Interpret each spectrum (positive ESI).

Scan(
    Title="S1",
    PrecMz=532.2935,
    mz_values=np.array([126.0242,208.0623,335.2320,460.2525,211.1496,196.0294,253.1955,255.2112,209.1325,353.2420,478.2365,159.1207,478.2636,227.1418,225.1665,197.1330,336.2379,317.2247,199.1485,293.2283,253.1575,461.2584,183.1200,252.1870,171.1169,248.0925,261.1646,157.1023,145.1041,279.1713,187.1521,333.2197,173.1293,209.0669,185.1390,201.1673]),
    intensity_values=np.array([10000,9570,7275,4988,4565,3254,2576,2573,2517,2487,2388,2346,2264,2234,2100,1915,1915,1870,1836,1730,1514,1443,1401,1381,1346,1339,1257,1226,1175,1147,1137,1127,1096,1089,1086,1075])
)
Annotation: Fragments: 460.2525 C26H38NO4S+, 211.1496 C16H19+, 208.0623 C10H10NO4+, 196.0294 C5H10NO5S+. C26H46NO8S+; most likely C26H45NO8S as [M+H]+. No structure assigned. Estimated probability 0.94. tR 214 s.

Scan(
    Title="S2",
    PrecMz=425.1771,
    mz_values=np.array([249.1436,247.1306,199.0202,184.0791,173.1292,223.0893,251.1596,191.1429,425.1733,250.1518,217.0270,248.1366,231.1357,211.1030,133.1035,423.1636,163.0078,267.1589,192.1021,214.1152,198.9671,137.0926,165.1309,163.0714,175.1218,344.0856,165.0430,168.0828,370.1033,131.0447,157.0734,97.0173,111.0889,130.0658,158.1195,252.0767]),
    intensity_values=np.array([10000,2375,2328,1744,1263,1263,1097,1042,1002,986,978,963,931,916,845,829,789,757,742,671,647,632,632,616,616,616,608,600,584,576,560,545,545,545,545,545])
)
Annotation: Ion formula C19H30NaO9+; adduct and structure open. This ion alone may not settle the call. Some main peaks are unassigned, so the spectrum may be mixed. tR 175 s.

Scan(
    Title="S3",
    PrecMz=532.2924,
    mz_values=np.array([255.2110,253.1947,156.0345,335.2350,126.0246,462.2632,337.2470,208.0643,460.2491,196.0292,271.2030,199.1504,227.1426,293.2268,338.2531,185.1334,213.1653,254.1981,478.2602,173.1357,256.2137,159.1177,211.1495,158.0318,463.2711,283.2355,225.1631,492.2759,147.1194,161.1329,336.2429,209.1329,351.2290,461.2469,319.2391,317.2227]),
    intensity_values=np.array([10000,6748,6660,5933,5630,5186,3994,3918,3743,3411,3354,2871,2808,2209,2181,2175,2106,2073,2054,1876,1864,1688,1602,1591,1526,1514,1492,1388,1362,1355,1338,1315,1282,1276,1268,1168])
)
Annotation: Fragment formulas: 255.2110 C19H27+, 253.1947 C19H25+, 208.0643 C7H14NO4S+, 199.1504 C15H19+, 196.0292 C5H10NO5S+, 156.0345 C3H10NO4S+. C26H46NO8S+; most likely C26H45NO8S as [M+H]+. No structure assigned. Class: Steroids and steroid derivatives. Estimated probability 0.86. tR 222 s.

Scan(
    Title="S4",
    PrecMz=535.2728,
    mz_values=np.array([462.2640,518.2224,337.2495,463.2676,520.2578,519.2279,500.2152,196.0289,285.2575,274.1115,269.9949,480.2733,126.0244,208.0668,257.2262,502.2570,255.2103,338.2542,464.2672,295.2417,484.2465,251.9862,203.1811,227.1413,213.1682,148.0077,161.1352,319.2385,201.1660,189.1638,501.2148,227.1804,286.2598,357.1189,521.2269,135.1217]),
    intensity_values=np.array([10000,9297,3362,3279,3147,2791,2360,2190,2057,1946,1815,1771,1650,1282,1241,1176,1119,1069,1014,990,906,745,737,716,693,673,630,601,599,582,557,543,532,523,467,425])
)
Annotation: Ion formula probably C27H44NaO7S+. This ion alone may not settle the call. Some main peaks are unassigned, so the spectrum may be mixed. tR 234 s.

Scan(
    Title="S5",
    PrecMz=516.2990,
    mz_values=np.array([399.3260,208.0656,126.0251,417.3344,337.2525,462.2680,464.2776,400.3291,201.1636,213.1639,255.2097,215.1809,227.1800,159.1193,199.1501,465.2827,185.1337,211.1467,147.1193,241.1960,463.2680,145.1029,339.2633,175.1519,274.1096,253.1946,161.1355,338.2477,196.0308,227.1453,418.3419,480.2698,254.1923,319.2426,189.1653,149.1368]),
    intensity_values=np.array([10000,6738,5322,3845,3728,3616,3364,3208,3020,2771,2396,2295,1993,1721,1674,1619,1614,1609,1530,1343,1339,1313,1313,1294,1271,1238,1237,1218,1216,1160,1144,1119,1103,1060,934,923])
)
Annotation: Ion formula C26H46NO7S+; adduct and structure open. Class: Steroids and steroid derivatives. Estimated probability 0.98. tR 284 s.

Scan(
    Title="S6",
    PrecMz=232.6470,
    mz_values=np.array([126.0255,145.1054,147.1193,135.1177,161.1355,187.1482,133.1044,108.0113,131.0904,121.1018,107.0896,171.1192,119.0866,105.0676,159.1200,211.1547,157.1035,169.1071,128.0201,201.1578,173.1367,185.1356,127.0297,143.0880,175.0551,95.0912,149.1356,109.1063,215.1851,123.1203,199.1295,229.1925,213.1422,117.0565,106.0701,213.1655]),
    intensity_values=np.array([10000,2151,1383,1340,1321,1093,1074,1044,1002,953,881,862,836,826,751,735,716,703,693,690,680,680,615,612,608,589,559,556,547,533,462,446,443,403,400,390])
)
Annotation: No confident match or formula. tR 279 s.

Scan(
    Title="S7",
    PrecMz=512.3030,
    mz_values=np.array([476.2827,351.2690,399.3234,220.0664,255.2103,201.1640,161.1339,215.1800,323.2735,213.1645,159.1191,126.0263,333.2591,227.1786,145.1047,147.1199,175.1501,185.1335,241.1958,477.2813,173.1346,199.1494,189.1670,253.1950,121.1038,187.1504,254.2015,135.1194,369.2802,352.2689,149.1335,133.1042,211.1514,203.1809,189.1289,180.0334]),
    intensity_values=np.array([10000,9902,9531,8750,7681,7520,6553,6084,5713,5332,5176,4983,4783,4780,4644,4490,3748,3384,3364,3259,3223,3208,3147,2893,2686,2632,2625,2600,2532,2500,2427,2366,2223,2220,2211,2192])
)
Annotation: C27H46NO6S+; most likely C27H45NO6S as [M+H]+. No structure assigned. Class: Steroids and steroid derivatives. Estimated probability 0.72. tR 284 s.
Structure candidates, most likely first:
  CC(C1CC1C(=O)NCCS(=O)(=O)O)C1CCC2C3C(O)CC4CC(O)CCC4(C)C3CCC12C as [M+H]+: 0.36
  CC(CCCC(=O)NCCS(=O)(=O)O)C1CCC2C3C(O)C(O)C4CC(O)CCC4(C)C3CCC12C as [M+H-H2O]+ (in silico): 0.03
  other: 0.61

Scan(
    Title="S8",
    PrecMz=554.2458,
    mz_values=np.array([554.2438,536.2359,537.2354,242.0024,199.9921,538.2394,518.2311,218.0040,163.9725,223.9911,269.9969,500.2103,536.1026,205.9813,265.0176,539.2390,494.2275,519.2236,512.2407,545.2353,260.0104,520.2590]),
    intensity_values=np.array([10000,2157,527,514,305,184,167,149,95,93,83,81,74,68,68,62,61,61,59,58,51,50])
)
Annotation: Ranked ion formulas (unconfirmed): C27H37N3NaO8+ (73% of fragment height); C27H35F3N3O6+ (76% of fragment height). Losses from the precursor: H2O to 536.2359. tR 236 s.

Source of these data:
Source given for the study: animalia
MS platform: maXis
Preparation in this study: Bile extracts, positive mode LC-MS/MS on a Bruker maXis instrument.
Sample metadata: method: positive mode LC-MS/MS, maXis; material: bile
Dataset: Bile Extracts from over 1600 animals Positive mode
